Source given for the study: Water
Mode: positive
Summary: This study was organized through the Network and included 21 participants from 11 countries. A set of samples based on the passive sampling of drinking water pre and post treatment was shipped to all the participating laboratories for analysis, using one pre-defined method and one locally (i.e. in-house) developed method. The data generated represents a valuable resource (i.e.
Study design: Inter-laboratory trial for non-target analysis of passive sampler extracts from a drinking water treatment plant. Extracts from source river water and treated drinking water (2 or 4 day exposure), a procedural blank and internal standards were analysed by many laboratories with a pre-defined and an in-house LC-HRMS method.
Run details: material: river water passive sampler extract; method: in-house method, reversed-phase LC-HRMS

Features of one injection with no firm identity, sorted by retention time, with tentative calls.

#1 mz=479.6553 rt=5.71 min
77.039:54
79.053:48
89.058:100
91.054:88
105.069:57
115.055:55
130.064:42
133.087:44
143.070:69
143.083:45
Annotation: Fragments with one fitting formula: 143.070 C7H11O3+.

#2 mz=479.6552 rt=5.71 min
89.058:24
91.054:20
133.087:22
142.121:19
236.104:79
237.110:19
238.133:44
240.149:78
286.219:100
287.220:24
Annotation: No annotation.

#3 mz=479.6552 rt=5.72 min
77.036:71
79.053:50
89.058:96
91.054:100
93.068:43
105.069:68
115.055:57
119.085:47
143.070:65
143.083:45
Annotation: Fragments with one fitting formula: 143.070 C7H11O3+.
